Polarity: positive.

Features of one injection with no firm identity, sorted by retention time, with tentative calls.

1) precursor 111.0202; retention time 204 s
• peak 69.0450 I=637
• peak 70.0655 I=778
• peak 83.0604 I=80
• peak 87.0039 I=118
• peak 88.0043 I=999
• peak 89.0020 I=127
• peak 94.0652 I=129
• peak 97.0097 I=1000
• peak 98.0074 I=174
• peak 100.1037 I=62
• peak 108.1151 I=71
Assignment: Formula: undetermined. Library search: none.

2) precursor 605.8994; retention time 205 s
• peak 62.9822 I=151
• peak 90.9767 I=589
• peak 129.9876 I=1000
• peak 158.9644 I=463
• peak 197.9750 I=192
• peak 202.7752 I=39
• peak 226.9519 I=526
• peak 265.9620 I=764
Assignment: Reads as inorganic or metal-containing ion. (p = 0.80)

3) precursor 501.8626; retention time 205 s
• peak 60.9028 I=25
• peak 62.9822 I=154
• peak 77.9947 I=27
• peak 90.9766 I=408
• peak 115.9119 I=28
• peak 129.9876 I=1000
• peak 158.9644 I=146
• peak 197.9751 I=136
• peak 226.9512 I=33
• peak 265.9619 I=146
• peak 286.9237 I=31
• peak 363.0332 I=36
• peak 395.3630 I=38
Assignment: Reads as inorganic or metal-containing ion. (p = 0.80)

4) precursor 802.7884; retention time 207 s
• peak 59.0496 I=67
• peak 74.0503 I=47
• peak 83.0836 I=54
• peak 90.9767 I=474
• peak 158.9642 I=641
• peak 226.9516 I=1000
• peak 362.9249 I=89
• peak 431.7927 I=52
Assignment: Likely salt cluster ion: C9H13O20Cl2Na11K+. (p = 0.70)

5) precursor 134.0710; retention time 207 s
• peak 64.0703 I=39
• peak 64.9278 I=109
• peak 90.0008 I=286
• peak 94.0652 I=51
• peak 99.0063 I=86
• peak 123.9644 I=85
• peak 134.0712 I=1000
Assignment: Best ion formula, uncertain: C7H8N3+. This scan alone may not settle the call.

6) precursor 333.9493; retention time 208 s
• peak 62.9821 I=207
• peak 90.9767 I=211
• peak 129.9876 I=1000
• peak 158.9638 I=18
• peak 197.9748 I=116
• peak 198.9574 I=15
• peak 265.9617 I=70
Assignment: Reads as inorganic or metal-containing ion. (p = 0.80)

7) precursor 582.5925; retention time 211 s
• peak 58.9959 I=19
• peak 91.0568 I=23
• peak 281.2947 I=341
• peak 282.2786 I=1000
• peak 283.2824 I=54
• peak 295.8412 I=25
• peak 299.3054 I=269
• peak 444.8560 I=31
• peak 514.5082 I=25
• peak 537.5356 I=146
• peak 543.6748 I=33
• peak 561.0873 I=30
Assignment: Tentatively N-[2-(hexadecanoylamino)ethyl]octadecanamide, CCCCCCCCCCCCCCCCCC(=O)NCCNC(=O)CCCCCCCCCCCCCCC or a related isomer (C36H72N2O2, [M+NH4]+). (p = 0.64).
Structure candidates for C36H72N2O2 [M+NH4]+, most likely first: N-[2-(hexadecanoylamino)ethyl]octadecanamide, CCCCCCCCCCCCCCCCCC(=O)NCCNC(=O)CCCCCCCCCCCCCCC, p=0.64 | something else, p=0.36
Peaks: 537.5356 C34H69N2O2+ (C2H7N lost) | 299.3054 C18H39N2O+ | 282.2786 C18H36NO+ | 281.2947 C18H37N2+

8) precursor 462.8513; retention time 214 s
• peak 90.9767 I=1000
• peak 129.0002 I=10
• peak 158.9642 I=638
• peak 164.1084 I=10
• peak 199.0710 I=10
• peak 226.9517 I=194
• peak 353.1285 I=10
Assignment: Likely salt cluster ion: C4H8O10Cl2Na6K+. (p = 0.87)

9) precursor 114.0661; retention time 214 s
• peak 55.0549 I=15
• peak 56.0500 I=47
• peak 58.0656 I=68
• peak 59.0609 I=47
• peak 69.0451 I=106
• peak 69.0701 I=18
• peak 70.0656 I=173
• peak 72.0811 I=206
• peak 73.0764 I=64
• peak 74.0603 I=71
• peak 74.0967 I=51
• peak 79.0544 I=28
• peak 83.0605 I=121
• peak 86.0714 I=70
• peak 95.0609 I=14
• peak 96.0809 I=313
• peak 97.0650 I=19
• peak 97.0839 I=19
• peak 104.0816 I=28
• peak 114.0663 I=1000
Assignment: C4H8N3O+; most likely C4H7N3O as [M+H]+. No structure assigned.

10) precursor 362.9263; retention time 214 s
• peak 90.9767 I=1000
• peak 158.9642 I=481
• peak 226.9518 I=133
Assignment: Likely salt cluster ion: C5H5O10Na6+. (p = 0.94)

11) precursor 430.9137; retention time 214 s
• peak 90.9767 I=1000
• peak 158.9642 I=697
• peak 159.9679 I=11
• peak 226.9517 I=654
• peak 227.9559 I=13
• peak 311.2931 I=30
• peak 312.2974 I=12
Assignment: Likely salt cluster ion: C6H6O12Na7+. (p = 0.84)

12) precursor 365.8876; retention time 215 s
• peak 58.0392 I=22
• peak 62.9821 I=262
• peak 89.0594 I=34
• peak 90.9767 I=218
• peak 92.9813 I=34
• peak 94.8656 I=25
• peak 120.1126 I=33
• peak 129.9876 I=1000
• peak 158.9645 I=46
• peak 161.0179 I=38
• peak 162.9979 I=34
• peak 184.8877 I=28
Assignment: Reads as inorganic or metal-containing ion. This scan alone may not settle the call. (p = 0.78)

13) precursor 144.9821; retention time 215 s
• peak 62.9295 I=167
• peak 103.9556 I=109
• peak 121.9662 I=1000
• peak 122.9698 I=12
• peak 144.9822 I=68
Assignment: Reads as inorganic or metal-containing ion. (p = 0.80)

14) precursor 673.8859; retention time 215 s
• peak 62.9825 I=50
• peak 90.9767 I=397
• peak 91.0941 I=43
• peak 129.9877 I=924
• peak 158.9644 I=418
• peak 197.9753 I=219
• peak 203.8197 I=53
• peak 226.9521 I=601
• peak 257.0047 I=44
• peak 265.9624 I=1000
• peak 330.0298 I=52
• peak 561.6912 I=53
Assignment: Reads as inorganic or metal-containing ion. (p = 0.80)

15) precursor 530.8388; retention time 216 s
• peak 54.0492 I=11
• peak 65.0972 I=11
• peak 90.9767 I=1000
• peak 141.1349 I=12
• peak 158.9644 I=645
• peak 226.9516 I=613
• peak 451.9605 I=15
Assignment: Likely salt cluster ion: C5H9O12Cl2Na7K+. (p = 0.85)

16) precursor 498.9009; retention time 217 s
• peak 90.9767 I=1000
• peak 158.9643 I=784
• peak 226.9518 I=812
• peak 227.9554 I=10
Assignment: Likely salt cluster ion: C7H3O10F6Na6+. (p = 0.96)
